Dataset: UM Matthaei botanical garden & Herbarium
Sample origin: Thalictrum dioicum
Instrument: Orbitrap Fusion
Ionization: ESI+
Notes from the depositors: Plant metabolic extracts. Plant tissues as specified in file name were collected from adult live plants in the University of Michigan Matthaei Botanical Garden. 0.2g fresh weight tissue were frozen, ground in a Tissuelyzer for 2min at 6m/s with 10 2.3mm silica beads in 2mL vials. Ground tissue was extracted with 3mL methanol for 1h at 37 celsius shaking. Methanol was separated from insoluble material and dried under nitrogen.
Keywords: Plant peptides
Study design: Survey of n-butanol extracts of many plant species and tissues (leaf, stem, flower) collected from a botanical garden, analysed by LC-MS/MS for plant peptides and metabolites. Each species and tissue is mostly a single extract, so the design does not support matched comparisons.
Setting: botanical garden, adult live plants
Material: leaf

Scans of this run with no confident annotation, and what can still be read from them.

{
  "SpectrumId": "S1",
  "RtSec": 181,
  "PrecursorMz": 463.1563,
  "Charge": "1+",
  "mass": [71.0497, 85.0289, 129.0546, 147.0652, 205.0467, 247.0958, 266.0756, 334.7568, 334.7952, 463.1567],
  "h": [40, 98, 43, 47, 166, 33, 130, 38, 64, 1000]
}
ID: Tentatively COc1cc(C(O)C(CO)Oc2c(OC)cc(C(O)C(O)CO)cc2OC)ccc1O (C21H28O10, [M+Na]+). A better scan would help confirm this.
Ranked candidates for C21H28O10 [M+Na]+: COc1cc(C(O)C(CO)Oc2c(OC)cc(C(O)C(O)CO)cc2OC)ccc1O 0.55 | something else 0.45
Assigned peaks: 71.0497: C4H7O+ | 85.0289: C4H5O2+ | 129.0546: C6H9O3+ | 147.0652: C6H11O4+ | 205.0467: C9H10NaO4+ | 247.0958: C14H15O4+ | 266.0756: C11H15NaO6+• | 463.1567: C21H28NaO10+ precursor

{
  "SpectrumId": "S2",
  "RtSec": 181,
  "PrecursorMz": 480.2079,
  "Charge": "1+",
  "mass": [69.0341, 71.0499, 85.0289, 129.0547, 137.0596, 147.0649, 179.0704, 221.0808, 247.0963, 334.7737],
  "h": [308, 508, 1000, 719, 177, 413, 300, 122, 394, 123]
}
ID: [M+NH4]+ of C20H30O12; probably Verbasoside, CC1OC(OC2C(O)C(CO)OC(OCCc3ccc(O)c(O)c3)C2O)C(O)C(O)C1O or a near isomer. Class: Organooxygen compounds.
Ranked candidates for C20H30O12 [M+NH4]+: Forsythoside E, CC1OC(OCC2OC(OCCc3ccc(O)c(O)c3)C(O)C(O)C2O)C(O)C(O)C1O 0.20 | CC1OC(OC2C(OCCc3ccc(O)c(O)c3)OC(CO)C(O)C2O)C(O)C(O)C1O 0.11 | Verbasoside, CC1OC(OC2C(O)C(CO)OC(OCCc3ccc(O)c(O)c3)C2O)C(O)C(O)C1O 0.11 | something else 0.58
Assigned peaks: 69.0341: C4H5O+ | 71.0499: C4H7O+ | 85.0289: C4H5O2+ | 129.0547: C6H9O3+ | 137.0596: C8H9O2+ | 147.0649: C6H11O4+ | 179.0704: C10H11O3+ | 221.0808: C12H13O4+ | 247.0963: C14H15O4+

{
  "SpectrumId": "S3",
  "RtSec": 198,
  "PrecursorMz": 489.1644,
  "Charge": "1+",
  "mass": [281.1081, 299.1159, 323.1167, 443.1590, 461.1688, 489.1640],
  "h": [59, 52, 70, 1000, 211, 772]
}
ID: Mass differences fit CO to 461.1688, CH2O2 to 443.1590.

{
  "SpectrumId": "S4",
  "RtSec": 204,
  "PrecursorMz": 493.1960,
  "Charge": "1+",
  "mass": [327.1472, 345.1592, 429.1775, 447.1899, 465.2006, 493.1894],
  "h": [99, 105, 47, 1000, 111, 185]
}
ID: Mass differences fit CO to 465.2006, CH2O2 to 447.1899. Formula candidates: C27H29N2O7+ (score 0.81, explains 86%). If right, neutral C27H28N2O7, [M+H]+. Assuming C27H29N2O7+: assigned ions: 465.2006 C26H29N2O6+, 447.1899 C26H27N2O5+, 345.1592 C22H21N2O2+.

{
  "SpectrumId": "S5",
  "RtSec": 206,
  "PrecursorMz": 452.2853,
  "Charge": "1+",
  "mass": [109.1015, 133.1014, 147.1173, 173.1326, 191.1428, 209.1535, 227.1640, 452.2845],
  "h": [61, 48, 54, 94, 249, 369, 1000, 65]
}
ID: Likely formula C21H38O9 ([M+NH4]+, ion C21H42NO9+).
Assigned peaks: 109.1015: C8H13+ | 191.1428: C13H19O+ | 209.1535: C13H21O2+ | 227.1640: C13H23O3+ | 452.2845: C21H42NO9+ precursor

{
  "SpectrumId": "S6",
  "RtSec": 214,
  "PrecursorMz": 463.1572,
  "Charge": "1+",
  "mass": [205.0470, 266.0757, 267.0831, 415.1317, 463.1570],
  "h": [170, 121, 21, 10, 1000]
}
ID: Tentatively COc1cc(C(O)C(CO)Oc2c(OC)cc(C(O)C(O)CO)cc2OC)ccc1O (C21H28O10, [M+Na]+).
Ranked candidates for C21H28O10 [M+Na]+: COc1cc(C(O)C(CO)Oc2c(OC)cc(C(O)C(O)CO)cc2OC)ccc1O 0.61 | something else 0.39
Assigned peaks: 205.0470: C9H10NaO4+ | 266.0757: C11H15NaO6+• | 267.0831: C11H16NaO6+ (loss of C10H12O4) | 463.1570: C21H28NaO10+ precursor

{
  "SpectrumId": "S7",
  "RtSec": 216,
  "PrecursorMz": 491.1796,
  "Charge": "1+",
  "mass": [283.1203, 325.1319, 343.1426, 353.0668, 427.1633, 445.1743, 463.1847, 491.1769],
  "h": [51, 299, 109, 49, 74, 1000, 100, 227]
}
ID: Mass differences fit CO to 463.1847, CH2O2 to 445.1743.

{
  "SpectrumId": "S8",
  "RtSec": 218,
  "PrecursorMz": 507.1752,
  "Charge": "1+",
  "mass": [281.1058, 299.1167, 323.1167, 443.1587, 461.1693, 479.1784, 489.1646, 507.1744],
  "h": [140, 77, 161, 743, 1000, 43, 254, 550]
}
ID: Mass differences fit H2O to 489.1646, CH2O2 to 461.1693, CH2O2 + H2O to 443.1587. Formula candidates: C19H31N4O10S+ (score 0.45, explains 89%); C25H28N2NaO8+ (score 0.16, explains 87%).

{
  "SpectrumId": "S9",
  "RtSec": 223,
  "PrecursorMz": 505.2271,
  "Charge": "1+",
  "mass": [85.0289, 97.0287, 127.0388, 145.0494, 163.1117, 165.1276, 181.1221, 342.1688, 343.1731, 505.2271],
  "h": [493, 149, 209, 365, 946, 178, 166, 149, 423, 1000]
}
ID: Likely formula C23H36O12 ([M+H]+, ion C23H37O12+).
Assigned peaks: 85.0289: C4H5O2+ | 97.0287: C5H5O2+ | 163.1117: C11H15O+ | 165.1276: C11H17O+ | 181.1221: C11H17O2+ | 342.1688: C17H26O7+• | 505.2271: C23H37O12+ precursor

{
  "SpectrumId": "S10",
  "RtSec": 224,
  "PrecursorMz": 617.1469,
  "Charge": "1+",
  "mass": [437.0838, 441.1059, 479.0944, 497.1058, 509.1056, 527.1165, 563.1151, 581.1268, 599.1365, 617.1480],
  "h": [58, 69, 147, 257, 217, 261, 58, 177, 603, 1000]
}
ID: Likely Vicenin 2, O=c1cc(-c2ccc(O)cc2)oc2c(C3OC(CO)C(O)C(O)C3O)c(O)c(C3OC(CO)C(O)C(O)C3O)c(O)c12 (C27H30O15, [M+Na]+). Class: Flavonoids.
Ranked candidates for C27H30O15 [M+Na]+: Vicenin 2, O=c1cc(-c2ccc(O)cc2)oc2c(C3OC(CO)C(O)C(O)C3O)c(O)c(C3OC(CO)C(O)C(O)C3O)c(O)c12 0.82 | O=c1c(-c2ccc(O)cc2)coc2c(C3OC(CO)C(O)C(O)C3O)c(O)c(C3OC(CO)C(O)C(O)C3O)c(O)c12 0.04 | something else 0.14
Assigned peaks: 437.0838: C21H18NaO9+ (loss of C6H12O6) | 479.0944: C23H20NaO10+ (loss of C4H10O5) | 497.1058: C23H22NaO11+ (loss of C4H8O4) | 509.1056: C24H22NaO11+ (loss of C3H8O4) | 527.1165: C24H24NaO12+ (loss of C3H6O3) | 599.1365: C27H28NaO14+ (loss of H2O) | 617.1480: C27H30NaO15+ precursor

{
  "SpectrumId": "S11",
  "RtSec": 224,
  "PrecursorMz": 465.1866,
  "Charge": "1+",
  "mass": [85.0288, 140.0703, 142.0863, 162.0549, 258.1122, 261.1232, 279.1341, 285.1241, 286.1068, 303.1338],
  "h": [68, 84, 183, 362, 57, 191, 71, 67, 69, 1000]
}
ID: Mass differences fit C6H10O5 to 303.1338. Formula candidates: C22H29N2O9+ (score 0.65, explains 94%). If right, neutral C22H28N2O9, [M+H]+. Assuming C22H29N2O9+: fragment formulas: 303.1338 C16H19N2O4+, 286.1068 C16H16NO4+, 285.1241 C16H17N2O3+, 279.1341 C14H19N2O4+, 261.1232 C14H17N2O3+, 258.1122 C15H16NO3+, 162.0549 C9H8NO2+, 142.0863 C7H12NO2+, 140.0703 C7H10NO2+, 85.0288 C4H5O2+.

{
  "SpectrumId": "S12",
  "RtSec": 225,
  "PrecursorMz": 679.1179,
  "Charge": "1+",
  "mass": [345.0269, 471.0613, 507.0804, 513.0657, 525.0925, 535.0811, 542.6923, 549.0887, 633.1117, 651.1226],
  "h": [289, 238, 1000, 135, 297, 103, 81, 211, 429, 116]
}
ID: Mass differences fit CO to 651.1226, CH2O2 to 633.1117.

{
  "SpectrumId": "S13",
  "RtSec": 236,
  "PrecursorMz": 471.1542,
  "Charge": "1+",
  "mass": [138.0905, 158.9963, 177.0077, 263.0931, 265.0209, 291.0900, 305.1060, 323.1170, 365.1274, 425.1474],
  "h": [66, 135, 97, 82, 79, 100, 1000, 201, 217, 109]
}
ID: Likely iron adduct ion: FeC18H31N4O7+.

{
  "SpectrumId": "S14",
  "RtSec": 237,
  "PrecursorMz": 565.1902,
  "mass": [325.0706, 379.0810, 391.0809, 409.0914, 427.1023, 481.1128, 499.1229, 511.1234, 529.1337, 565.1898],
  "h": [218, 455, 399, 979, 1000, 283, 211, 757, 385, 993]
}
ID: Ion formula C25H34NaO13+; adduct and structure open. A better scan would help confirm this.

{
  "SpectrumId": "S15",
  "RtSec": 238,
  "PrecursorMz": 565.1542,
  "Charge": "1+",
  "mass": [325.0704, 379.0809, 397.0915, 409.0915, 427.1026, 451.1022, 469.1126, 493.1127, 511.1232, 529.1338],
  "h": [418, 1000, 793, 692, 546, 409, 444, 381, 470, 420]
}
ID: Ion formula C26H29O14+; adduct and structure open. Class: Flavonoids.
Assigned peaks: 325.0704: C18H13O6+ | 397.0915: C21H17O8+ (loss of C5H12O6) | 427.1026: C22H19O9+ (loss of C4H10O5) | 451.1022: C24H19O9+ (loss of C2H10O5) | 469.1126: C24H21O10+ (loss of C2H8O4) | 493.1127: C26H21O10+ (loss of H8O4) | 511.1232: C26H23O11+ (loss of 3 H2O) | 529.1338: C26H25O12+ (loss of 2 H2O)

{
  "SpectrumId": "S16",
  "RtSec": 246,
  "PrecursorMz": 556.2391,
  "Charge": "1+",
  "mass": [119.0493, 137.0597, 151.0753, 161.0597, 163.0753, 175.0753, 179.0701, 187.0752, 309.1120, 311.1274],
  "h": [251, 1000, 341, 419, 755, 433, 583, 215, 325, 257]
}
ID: Tentatively COc1cc(C(OC2OC(CO)C(O)C(O)C2O)C(CO)Oc2ccc(C=CCO)cc2OC)ccc1O or a related isomer (C26H34O12, [M+NH4]+).
Ranked candidates for C26H34O12 [M+NH4]+: Citrusin A, COc1cc(C=CCO)ccc1OC(CO)C(O)c1ccc(OC2OC(CO)C(O)C(O)C2O)c(OC)c1 0.30 | COc1ccc(C(OC2OC(CO)C(O)C(O)C2O)C(CO)Oc2ccc(C=CCO)cc2OC)cc1O 0.13 | COc1cc(C(OC2OC(CO)C(O)C(O)C2O)C(CO)Oc2ccc(C=CCO)cc2OC)ccc1O 0.11 | COc1cc(C(O)C(CO)Oc2ccc(C=CCOC3OC(CO)C(O)C(O)C3O)cc2OC)ccc1O 0.07 | COc1cc(C(O)C(COC2OC(CO)C(O)C(O)C2O)Oc2ccc(C=CCO)cc2OC)ccc1O 0.07 | something else 0.32
Assigned peaks: 119.0493: C8H7O+ | 137.0597: C8H9O2+ | 151.0753: C9H11O2+ | 161.0597: C10H9O2+ | 163.0753: C10H11O2+ | 175.0753: C11H11O2+ | 179.0701: C10H11O3+ | 187.0752: C12H11O2+

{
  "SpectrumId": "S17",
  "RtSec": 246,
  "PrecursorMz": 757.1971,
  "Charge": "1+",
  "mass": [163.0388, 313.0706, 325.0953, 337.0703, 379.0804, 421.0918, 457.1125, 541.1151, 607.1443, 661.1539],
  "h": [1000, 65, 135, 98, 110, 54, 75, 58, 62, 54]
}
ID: Tentatively O=C(C=Cc1ccc(O)c(O)c1)OCC1OC(OC2C(c3c(O)cc4oc(-c5ccc(O)cc5)cc(=O)c4c3O)OC(CO)C(O)C2O)C(O)C(O)C1O or a related isomer (C36H36O18, [M+H]+). Class: Flavonoids.
Assigned peaks: 163.0388: C9H7O3+ | 313.0706: C17H13O6+ | 337.0703: C19H13O6+ | 379.0804: C21H15O7+ | 421.0918: C23H17O8+ | 457.1125: C23H21O10+ | 607.1443: C31H27O13+ (loss of C5H10O5) | 661.1539: C34H29O14+ (loss of C2H8O4)

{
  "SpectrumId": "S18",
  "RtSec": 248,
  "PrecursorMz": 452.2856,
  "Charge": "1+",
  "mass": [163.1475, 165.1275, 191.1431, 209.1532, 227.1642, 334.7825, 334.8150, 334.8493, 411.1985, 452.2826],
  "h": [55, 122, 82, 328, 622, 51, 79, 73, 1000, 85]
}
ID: Likely formula C21H38O9 ([M+NH4]+, ion C21H42NO9+). A better scan would help confirm this.
Assigned peaks: 163.1475: C12H19+ | 165.1275: C11H17O+ | 191.1431: C13H19O+ | 209.1532: C13H21O2+ | 227.1642: C13H23O3+ | 452.2826: C21H42NO9+ precursor

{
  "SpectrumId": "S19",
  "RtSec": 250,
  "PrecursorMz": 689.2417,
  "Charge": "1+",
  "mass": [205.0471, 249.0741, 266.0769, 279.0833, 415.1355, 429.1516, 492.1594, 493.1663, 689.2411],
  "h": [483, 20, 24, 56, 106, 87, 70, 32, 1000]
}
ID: Likely formula C32H42O15 ([M+Na]+, ion C32H42NaO15+).
Ranked candidates for C32H42O15 [M+Na]+: COc1cc(C(O)C(CO)Oc2c(OC)cc(C(O)C(CO)Oc3c(OC)cc(C(O)C(O)CO)cc3OC)cc2OC)ccc1O (in silico) 0.13 | something else 0.87
Assigned peaks: 205.0471: C9H10NaO4+ | 249.0741: C11H14NaO5+ | 279.0833: C12H16NaO6+ | 415.1355: C20H24NaO8+ | 429.1516: C21H26NaO8+ | 492.1594: C22H29NaO11+• | 493.1663: C22H30NaO11+ (loss of C10H12O4) | 689.2411: C32H42NaO15+ precursor

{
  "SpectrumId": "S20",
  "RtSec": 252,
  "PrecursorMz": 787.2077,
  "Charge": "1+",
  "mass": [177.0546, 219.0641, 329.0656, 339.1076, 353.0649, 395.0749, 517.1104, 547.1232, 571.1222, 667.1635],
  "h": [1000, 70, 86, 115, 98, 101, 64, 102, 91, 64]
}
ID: Tentatively COc1cc(C=CC(=O)OC2C(c3c(O)c(C4OC(CO)C(O)C(O)C4O)c(O)c4c(=O)cc(-c5ccc(O)c(O)c5)oc34)OC(CO)C(O)C2O)ccc1O or a related isomer (C37H38O19, [M+H]+). Class: Flavonoids.
Assigned peaks: 177.0546: C10H9O3+ | 329.0656: C17H13O7+ | 339.1076: C16H19O8+ | 353.0649: C19H13O7+ | 395.0749: C21H15O8+ | 547.1232: C29H23O11+ | 667.1635: C33H31O15+ (loss of C4H8O4)

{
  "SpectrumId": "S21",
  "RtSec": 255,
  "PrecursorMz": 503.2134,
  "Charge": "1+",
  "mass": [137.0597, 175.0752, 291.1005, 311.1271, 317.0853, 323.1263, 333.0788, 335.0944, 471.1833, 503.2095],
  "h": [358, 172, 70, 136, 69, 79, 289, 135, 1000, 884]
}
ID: Ion formula probably C22H32N4NaO8+. This ion alone may not settle the call.

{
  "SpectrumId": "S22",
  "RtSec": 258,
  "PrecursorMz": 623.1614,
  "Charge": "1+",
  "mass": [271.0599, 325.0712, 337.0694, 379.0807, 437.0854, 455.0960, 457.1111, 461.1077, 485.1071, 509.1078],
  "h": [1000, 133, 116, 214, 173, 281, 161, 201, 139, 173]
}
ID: Ion formula probably C28H31O16+.
Assigned peaks: 271.0599: C15H11O5+ | 325.0712: C18H13O6+ | 379.0807: C21H15O7+ | 455.0960: C23H19O10+ (loss of C5H12O6) | 461.1077: C22H21O11+ (loss of C6H10O5) | 485.1071: C24H21O11+ (loss of C4H10O5) | 509.1078: C26H21O11+ (loss of C2H10O5)

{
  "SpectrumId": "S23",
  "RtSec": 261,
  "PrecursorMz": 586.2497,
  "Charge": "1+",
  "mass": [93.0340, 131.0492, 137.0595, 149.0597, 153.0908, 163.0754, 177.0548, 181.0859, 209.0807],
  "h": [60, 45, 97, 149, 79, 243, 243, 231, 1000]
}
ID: Tentatively Citrusin B, COc1cc(C(O)C(CO)Oc2c(OC)cc(C=CCO)cc2OC)ccc1OC1OC(CO)C(O)C(O)C1O or a related isomer (C27H36O13, [M+NH4]+).
Ranked candidates for C27H36O13 [M+NH4]+: Citrusin B, COc1cc(C(O)C(CO)Oc2c(OC)cc(C=CCO)cc2OC)ccc1OC1OC(CO)C(O)C(O)C1O 0.30 | Guaiacylglycerol beta-sinapyl ether 7-O-glucoside, COc1cc(C(OC2OC(CO)C(O)C(O)C2O)C(CO)Oc2c(OC)cc(C=CCO)cc2OC)ccc1O 0.11 | COc1cc(C(O)C(CO)Oc2c(OC)cc(C=CCOC3OC(CO)C(O)C(O)C3O)cc2OC)ccc1O 0.03 | something else 0.56
Assigned peaks: 93.0340: C6H5O+ | 131.0492: C9H7O+ | 137.0595: C8H9O2+ | 149.0597: C9H9O2+ | 153.0908: C9H13O2+ | 163.0754: C10H11O2+ | 177.0548: C10H9O3+ | 181.0859: C10H13O3+ | 209.0807: C11H13O4+

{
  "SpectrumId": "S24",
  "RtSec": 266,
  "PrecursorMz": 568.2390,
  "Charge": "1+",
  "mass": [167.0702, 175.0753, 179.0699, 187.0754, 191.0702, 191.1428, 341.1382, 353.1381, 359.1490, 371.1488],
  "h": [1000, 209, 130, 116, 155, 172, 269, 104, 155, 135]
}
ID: Tentatively Scorzonoside, COc1cc(C2Oc3c(OC)cc(C=CCO)cc3C2CO)cc(OC)c1OC1OC(CO)C(O)C(O)C1O or a related isomer (C27H34O12, [M+NH4]+).
Ranked candidates for C27H34O12 [M+NH4]+: Scorzonoside, COc1cc(C2Oc3c(OC)cc(C=CCO)cc3C2CO)cc(OC)c1OC1OC(CO)C(O)C(O)C1O 0.13 | COc1cc(C2Oc3c(OC)cc(C=CCO)cc3C2COC2OC(CO)C(O)C(O)C2O)cc(OC)c1O 0.04 | something else 0.83
Assigned peaks: 167.0702: C9H11O3+ | 175.0753: C11H11O2+ | 179.0699: C10H11O3+ | 187.0754: C12H11O2+ | 191.0702: C11H11O3+ | 191.1428: C13H19O+ | 341.1382: C20H21O5+ | 359.1490: C20H23O6+ | 371.1488: C21H23O6+ (loss of C6H15NO6)

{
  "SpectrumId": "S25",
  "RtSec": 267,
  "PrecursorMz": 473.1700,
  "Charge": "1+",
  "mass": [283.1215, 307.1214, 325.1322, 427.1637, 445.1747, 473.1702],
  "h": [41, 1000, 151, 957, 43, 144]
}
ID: Mass differences fit CH2O2 to 427.1637. Formula candidates: C19H29N4O8S+ (score 0.21, explains 95%).

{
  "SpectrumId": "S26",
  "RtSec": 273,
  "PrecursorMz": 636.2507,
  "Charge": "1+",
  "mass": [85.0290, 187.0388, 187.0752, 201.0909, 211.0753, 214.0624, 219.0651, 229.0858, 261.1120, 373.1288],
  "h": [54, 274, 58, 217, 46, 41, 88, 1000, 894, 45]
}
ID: Formula candidates: C27H42NO16+ (score 0.73, explains 94%). If right, neutral C27H38O16, [M+NH4]+. Assuming C27H42NO16+: fragments: 261.1120 C15H17O4+, 229.0858 C14H13O3+, 219.0651 C12H11O4+, 211.0753 C14H11O2+, 201.0909 C13H13O2+, 187.0752 C12H11O2+, 187.0388 C11H7O3+, 85.0290 C4H5O2+.

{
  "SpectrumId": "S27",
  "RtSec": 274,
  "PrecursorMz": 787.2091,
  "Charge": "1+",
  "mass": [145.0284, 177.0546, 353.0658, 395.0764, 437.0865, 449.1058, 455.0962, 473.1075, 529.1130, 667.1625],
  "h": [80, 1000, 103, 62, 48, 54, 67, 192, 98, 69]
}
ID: Tentatively COc1cc(C=CC(=O)OC2C(c3c(O)c(C4OC(CO)C(O)C(O)C4O)c4oc(-c5ccc(O)c(O)c5)cc(=O)c4c3O)OC(CO)C(O)C2O)ccc1O or a related isomer (C37H38O19, [M+H]+). Class: Flavonoids.
Ranked candidates for C37H38O19 [M+H]+: COc1cc(C=CC(=O)OC2C(c3c(O)c(C4OC(CO)C(O)C(O)C4O)c(O)c4c(=O)cc(-c5ccc(O)c(O)c5)oc34)OC(CO)C(O)C2O)ccc1O 0.12 | COc1cc(C=CC(=O)OCC2OC(c3c(O)c(C4OC(CO)C(O)C(O)C4O)c4oc(-c5ccc(O)c(O)c5)cc(=O)c4c3O)C(O)C(O)C2O)ccc1O (in silico) 0.04 | COc1cc(C=CC(=O)OC2C(c3c(O)c(C4OC(CO)C(O)C(O)C4O)c4oc(-c5ccc(O)c(O)c5)cc(=O)c4c3O)OC(CO)C(O)C2O)ccc1O 0.03 | something else 0.81
Assigned peaks: 145.0284: C9H5O2+ | 177.0546: C10H9O3+ | 353.0658: C19H13O7+ | 395.0764: C21H15O8+ | 437.0865: C23H17O9+ | 455.0962: C23H19O10+ | 473.1075: C23H21O11+ | 529.1130: C29H21O10+

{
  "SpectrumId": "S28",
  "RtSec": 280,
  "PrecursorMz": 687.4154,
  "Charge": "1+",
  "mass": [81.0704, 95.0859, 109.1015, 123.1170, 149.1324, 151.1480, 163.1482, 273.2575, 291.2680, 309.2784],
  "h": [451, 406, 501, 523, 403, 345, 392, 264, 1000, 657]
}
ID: Likely formula C32H62O15 ([M+H]+, ion C32H63O15+).
Assigned peaks: 81.0704: C6H9+ | 95.0859: C7H11+ | 109.1015: C8H13+ | 123.1170: C9H15+ | 149.1324: C11H17+ | 151.1480: C11H19+ | 163.1482: C12H19+ | 273.2575: C20H33+ | 291.2680: C20H35O+ | 309.2784: C20H37O2+

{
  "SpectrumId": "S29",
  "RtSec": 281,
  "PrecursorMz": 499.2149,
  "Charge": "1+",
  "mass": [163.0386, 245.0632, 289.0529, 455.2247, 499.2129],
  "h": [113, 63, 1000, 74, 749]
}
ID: Ion formula probably C22H36NaO11+.
Assigned peaks: 163.0386: C9H7O3+ | 245.0632: C8H14NaO7+ | 289.0529: C9H14NaO9+ | 455.2247: C21H36NaO9+ (loss of CO2) | 499.2129: C22H36NaO11+ precursor

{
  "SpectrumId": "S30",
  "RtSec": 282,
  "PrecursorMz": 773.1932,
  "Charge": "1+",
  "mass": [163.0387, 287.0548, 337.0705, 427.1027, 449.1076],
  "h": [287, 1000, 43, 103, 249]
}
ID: Likely formula C36H36O19 ([M+H]+, ion C36H37O19+).
Assigned peaks: 163.0387: C9H7O3+ | 287.0548: C15H11O6+ | 337.0705: C19H13O6+ | 427.1027: C22H19O9+ | 449.1076: C21H21O11+
